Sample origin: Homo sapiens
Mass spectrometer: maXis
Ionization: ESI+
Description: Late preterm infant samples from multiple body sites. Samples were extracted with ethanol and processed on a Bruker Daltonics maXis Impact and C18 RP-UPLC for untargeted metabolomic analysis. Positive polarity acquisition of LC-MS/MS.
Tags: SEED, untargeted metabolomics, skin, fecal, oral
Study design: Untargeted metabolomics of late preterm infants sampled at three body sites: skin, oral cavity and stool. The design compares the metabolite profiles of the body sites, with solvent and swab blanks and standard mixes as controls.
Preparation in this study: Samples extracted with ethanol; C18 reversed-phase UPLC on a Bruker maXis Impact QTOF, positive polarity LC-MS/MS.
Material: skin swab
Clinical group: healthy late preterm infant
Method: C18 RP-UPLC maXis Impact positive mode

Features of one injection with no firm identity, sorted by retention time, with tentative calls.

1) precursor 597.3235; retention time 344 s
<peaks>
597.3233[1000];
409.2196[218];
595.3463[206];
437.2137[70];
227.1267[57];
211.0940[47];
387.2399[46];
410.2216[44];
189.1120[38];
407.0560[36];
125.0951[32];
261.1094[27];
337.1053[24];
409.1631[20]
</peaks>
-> Tentative composition C29H50NaO11+.
Peak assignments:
  597.3233 = C29H50NaO11+ precursor
  437.2137 = C21H34NaO8+
  261.1094 = C13H18NaO4+
  211.0940 = C9H16NaO4+
  189.1120 = C9H17O4+

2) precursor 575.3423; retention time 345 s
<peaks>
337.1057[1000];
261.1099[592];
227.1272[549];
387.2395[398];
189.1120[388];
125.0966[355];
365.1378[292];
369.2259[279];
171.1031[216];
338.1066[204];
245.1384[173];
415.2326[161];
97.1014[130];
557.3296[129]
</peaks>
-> Tentative composition C29H51O11+.
Peak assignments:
  557.3296 = C29H49O10+ loss of H2O
  415.2326 = C21H35O8+
  387.2395 = C20H35O7+
  369.2259 = C20H33O6+
  261.1099 = C15H17O4+
  245.1384 = C12H21O5+
  227.1272 = C12H19O4+
  189.1120 = C9H17O4+
  171.1031 = C9H15O3+
  125.0966 = C8H13O+
  97.1014 = C7H13+

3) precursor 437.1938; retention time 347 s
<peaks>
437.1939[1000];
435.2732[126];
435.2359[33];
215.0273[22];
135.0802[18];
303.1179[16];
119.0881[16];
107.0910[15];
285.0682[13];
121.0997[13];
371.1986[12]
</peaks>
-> Tentative composition C24H30NaO6+. This scan alone may not settle the call.

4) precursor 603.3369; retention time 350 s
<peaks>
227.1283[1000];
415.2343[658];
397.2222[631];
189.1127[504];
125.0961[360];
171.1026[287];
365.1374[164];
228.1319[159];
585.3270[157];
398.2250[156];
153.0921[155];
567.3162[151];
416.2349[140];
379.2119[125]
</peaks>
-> Tentative composition C30H51O12+.
Peak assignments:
  585.3270 = C30H49O11+ loss of H2O
  567.3162 = C30H47O10+ loss of 2 H2O
  415.2343 = C21H35O8+
  397.2222 = C21H33O7+
  379.2119 = C21H31O6+
  227.1283 = C12H19O4+
  189.1127 = C9H17O4+
  171.1026 = C9H15O3+
  153.0921 = C9H13O2+
  125.0961 = C8H13O+

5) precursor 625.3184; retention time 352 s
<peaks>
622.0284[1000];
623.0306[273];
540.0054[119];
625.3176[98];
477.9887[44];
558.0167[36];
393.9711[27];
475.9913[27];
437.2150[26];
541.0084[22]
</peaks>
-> Tentative composition C30H50NaO12+. This scan alone may not settle the call. Some main peaks are unassigned, so the spectrum may be mixed.

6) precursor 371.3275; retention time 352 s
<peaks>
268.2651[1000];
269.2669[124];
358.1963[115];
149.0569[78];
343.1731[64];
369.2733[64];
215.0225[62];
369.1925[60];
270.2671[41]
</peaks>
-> Composition C21H43N2O3+; not identified further. Likely class: Carboxylic acids and derivatives. This scan alone may not settle the call.
Peak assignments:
  268.2651 = C17H34NO+

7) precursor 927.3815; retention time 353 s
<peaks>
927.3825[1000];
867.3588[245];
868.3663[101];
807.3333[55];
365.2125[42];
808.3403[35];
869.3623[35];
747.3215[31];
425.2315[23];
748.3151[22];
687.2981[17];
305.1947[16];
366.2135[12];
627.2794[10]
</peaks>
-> Precursor loses C2H4O2 to 867.3588, C6H12O6 to 747.3215.

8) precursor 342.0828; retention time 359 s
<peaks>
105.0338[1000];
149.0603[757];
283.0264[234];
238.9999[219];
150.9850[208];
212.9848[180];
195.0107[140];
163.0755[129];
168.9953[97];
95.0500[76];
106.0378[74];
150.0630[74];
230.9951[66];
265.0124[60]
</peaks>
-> Likely calcium adduct ion: CaC17H19N2OCl+.

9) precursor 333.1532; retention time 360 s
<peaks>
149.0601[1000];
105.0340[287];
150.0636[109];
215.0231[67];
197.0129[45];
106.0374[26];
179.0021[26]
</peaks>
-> Tentatively Diethylene glycol dibenzoate, O=C(OCCOCCOC(=O)c1ccccc1)c1ccccc1 (C18H18O5, [M+NH4]+). What was isolated is the M+1 isotope of that ion.

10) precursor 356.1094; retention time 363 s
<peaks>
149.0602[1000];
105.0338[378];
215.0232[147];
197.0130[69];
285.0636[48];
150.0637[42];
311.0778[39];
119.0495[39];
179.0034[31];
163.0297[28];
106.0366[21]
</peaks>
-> Tentative formulas, best first: C14H18N3O8+ (91% of fragment height). Top candidate: [M+H]+ of C14H17N3O8. Under C14H18N3O8+: main product ions: 285.0636 C12H13O8+, 149.0602 C9H9O2+, 105.0338 C7H5O+.

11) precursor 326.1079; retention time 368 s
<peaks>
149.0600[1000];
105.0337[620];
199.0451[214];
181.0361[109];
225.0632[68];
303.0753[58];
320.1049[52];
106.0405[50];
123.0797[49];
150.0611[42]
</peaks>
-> Tentative formulas, best first: C11H20NO10+ (83% of fragment height).

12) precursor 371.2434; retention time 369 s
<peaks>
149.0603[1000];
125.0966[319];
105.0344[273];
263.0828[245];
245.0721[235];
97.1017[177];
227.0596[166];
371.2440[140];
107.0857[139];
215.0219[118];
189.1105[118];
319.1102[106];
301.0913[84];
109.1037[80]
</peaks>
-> Low-mass fragments fit 97.1017 C7H13+. Tentative formulas, best first: C20H35O6+ (54% of fragment height).

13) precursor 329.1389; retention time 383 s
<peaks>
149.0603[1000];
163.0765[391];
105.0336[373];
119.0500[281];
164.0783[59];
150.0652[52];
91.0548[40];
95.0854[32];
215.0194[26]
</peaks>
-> Tentatively 2-(2-benzoyloxyethoxy)ethyl 4-methylbenzoate, Cc1ccc(C(=O)OCCOCCOC(=O)c2ccccc2)cc1 (C19H20O5, [M+H]+).
Ranked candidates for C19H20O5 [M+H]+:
  2-(2-benzoyloxyethoxy)ethyl 4-methylbenzoate, Cc1ccc(C(=O)OCCOCCOC(=O)c2ccccc2)cc1 61%
  not listed 39%
Peak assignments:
  163.0765 = C10H11O2+
  149.0603 = C9H9O2+
  119.0500 = C8H7O+
  105.0336 = C7H5O+
  91.0548 = C7H7+

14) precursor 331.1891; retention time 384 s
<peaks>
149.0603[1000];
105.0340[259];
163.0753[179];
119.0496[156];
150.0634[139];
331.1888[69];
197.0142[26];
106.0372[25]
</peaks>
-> Tentatively 2-(2-heptoxyethoxy)ethyl benzoate, CCCCCCCOCCOCCOC(=O)c1ccccc1 (C18H28O4, [M+Na]+).
Ranked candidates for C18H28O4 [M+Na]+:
  2-(2-heptoxyethoxy)ethyl benzoate, CCCCCCCOCCOCCOC(=O)c1ccccc1 58%
  not listed 42%
Peak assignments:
  331.1888 = C18H28NaO4+ precursor
  163.0753 = C10H11O2+
  149.0603 = C9H9O2+
  119.0496 = C8H7O+
  105.0340 = C7H5O+

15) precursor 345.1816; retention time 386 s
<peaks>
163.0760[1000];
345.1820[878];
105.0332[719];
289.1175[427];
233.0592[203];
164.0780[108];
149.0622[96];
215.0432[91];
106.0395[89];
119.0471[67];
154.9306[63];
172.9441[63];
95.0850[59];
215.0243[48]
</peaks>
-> Ion C15H31NaO5P+, likely [M+Na]+ of C15H31O5P; structure open. Likely class: Organic phosphonic acids and derivatives. This scan alone may not settle the call.
Ranked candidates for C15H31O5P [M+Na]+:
  butyl 3-dibutoxyphosphorylpropanoate, CCCCOC(=O)CCP(=O)(OCCCC)OCCCC 33%
  butyl 2-dibutoxyphosphorylpropanoate, CCCCOC(=O)C(C)P(=O)(OCCCC)OCCCC 5%
  not listed 62%
Peak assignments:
  345.1820 = C15H31NaO5P+ precursor
  289.1175 = C11H23NaO5P+ loss of C4H8
  215.0432 = C7H13NaO4P+
  163.0760 = C10H11O2+
  105.0332 = C7H5O+

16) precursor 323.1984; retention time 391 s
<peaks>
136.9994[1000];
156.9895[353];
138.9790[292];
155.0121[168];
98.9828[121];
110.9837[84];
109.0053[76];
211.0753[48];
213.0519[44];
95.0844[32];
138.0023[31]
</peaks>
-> Ion C15H32O5P+, likely [M+H]+ of C15H31O5P; structure open. Likely class: Organic phosphonic acids and derivatives.
Ranked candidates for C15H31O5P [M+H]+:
  butyl 3-dibutoxyphosphorylpropanoate, CCCCOC(=O)CCP(=O)(OCCCC)OCCCC 35%
  butyl 2-dibutoxyphosphorylpropanoate, CCCCOC(=O)C(C)P(=O)(OCCCC)OCCCC 7%
  not listed 58%
Peak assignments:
  211.0753 = C7H16O5P+
  138.9790 = C2H4O5P+
  136.9994 = C3H6O4P+
  110.9837 = CH4O4P+
  109.0053 = C2H6O3P+
  98.9828 = H4O4P+

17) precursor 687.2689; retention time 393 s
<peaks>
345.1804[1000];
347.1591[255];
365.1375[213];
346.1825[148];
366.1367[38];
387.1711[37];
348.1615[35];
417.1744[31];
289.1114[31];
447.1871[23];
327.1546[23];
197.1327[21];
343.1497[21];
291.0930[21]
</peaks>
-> Not annotated.

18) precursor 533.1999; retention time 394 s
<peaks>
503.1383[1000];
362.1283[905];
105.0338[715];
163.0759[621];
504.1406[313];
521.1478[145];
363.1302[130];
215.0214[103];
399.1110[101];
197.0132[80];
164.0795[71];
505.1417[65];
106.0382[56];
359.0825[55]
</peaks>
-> Tentative composition C26H26FN8O4+. This spectrum alone may not be enough to confirm it.
Ranked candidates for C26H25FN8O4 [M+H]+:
  C#CCN(Cc1cc2c(=O)[nH]c(C)nc2cc1C)c1ccc(C(=O)NC(CCc2nn[nH]n2)C(=O)O)c(F)c1 50%
  not listed 50%

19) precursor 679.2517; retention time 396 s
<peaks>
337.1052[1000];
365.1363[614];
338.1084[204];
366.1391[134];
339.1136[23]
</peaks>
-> Tentative composition C38H40NaO10+. This ion alone may not settle the call.

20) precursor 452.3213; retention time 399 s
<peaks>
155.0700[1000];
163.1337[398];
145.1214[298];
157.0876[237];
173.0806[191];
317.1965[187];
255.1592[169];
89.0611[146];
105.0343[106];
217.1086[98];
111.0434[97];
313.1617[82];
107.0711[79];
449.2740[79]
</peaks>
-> Tentatively Bis[2-(2-butoxyethoxy)ethyl] hexandioate, CCCCOCCOCCOC(=O)CCCCC(=O)OCCOCCOCCCC (C22H42O8, [M+NH4]+).
Ranked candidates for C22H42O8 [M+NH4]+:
  Bis[2-(2-butoxyethoxy)ethyl] hexandioate, CCCCOCCOCCOC(=O)CCCCC(=O)OCCOCCOCCCC 66%
  bis[2-[2-(2-methylpropoxy)ethoxy]ethyl] hexanedioate, CC(C)COCCOCCOC(=O)CCCCC(=O)OCCOCCOCC(C)C 5%
  not listed 29%
Peak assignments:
  217.1086 = C10H17O5+
  173.0806 = C8H13O4+
  163.1337 = C8H19O3+
  157.0876 = C8H13O3+
  155.0700 = C8H11O3+
  145.1214 = C8H17O2+
  111.0434 = C6H7O2+
  107.0711 = C4H11O3+
  105.0343 = C7H5O+
  89.0611 = C4H9O2+

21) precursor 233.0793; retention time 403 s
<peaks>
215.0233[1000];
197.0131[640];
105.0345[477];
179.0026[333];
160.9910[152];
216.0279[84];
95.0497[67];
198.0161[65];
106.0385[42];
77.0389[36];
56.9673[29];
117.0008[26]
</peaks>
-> Composition C11H14NaO4+; not identified further. This ion alone may not settle the call. Some main peaks are unassigned, so the spectrum may be mixed.

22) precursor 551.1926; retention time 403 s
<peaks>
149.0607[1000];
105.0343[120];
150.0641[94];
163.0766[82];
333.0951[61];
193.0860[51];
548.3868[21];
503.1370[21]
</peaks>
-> Ion C30H31O10+, likely [M+H]+ of C30H30O10; structure open.
Ranked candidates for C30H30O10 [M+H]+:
  O=C(OCCOCCOC(=O)c1ccccc1C(=O)OCCOCCOC(=O)c1ccccc1)c1ccccc1 (in silico) 19%
  not listed 81%
Peak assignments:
  333.0951 = C17H17O7+
  193.0860 = C11H13O3+
  163.0766 = C10H11O2+
  149.0607 = C9H9O2+
  105.0343 = C7H5O+

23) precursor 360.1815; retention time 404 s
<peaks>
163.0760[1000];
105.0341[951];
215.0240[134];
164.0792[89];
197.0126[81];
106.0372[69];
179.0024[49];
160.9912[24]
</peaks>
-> Tentatively Di(propylene glycol) dibenzoate, CC(COCC(C)OC(=O)c1ccccc1)OC(=O)c1ccccc1 (C20H22O5, [M+NH4]+).
Ranked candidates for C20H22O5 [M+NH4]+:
  Di(propylene glycol) dibenzoate, CC(COCC(C)OC(=O)c1ccccc1)OC(=O)c1ccccc1 62%
  2-(2-benzoyloxypropoxy)propyl benzoate, CC(COC(=O)c1ccccc1)OCC(C)OC(=O)c1ccccc1 14%
  2-(1-benzoyloxypropan-2-yloxy)propyl benzoate, CC(COC(=O)c1ccccc1)OC(C)COC(=O)c1ccccc1 6%
  3-(3-benzoyloxypropoxy)propyl benzoate, O=C(OCCCOCCCOC(=O)c1ccccc1)c1ccccc1 4%
  not listed 14%
Peak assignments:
  163.0760 = C10H11O2+
  105.0341 = C7H5O+

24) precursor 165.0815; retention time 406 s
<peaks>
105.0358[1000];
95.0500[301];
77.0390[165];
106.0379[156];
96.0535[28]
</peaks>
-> Tentative composition C10H11O2+. What was isolated is the M+2 isotope of that ion.

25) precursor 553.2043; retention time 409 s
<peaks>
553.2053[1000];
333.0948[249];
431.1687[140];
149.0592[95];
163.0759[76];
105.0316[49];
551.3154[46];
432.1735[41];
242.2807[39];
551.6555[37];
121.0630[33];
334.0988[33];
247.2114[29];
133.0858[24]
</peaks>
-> Ion C28H34NaO10+, likely [M+Na]+ of C28H34O10; structure open. This scan alone may not settle the call.
Ranked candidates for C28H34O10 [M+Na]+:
  bis[2-(2-benzoyloxyethoxy)ethyl] hexanedioate, O=C(CCCCC(=O)OCCOCCOC(=O)c1ccccc1)OCCOCCOC(=O)c1ccccc1 26%
  not listed 74%
Peak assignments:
  553.2053 = C28H34NaO10+ precursor
  163.0759 = C10H11O2+
  133.0858 = C6H13O3+
  121.0630 = C6H10NaO+
  105.0316 = C5H6NaO+

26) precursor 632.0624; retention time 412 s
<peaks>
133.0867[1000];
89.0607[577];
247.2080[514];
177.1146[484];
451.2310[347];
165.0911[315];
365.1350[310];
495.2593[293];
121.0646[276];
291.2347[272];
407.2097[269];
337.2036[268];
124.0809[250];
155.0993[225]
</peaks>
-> Low-mass fragments fit 89.0607 C4H9O2+. Commonly read as 89.0607 (polyethylene glycol unit), though other structures fit.

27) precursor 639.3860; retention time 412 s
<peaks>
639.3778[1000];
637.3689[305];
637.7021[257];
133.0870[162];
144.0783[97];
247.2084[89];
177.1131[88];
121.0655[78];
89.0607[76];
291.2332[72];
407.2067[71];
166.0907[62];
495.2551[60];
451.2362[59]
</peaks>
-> Low-mass fragments fit 89.0607 C4H9O2+. Commonly read as 89.0607 (polyethylene glycol unit), though other structures fit.

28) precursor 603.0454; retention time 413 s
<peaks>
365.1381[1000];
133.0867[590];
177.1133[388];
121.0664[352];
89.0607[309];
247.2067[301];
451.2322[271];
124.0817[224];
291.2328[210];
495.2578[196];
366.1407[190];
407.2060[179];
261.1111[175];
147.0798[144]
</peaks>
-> Low-mass fragments fit 89.0607 C4H9O2+. Commonly read as 89.0607 (polyethylene glycol unit), though other structures fit.

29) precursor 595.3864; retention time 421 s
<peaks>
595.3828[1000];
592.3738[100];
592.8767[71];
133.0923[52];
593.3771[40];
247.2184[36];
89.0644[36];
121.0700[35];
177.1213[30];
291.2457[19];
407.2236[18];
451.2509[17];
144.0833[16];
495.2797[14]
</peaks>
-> Tentative composition C31H56NaO9+. This scan alone may not settle the call.
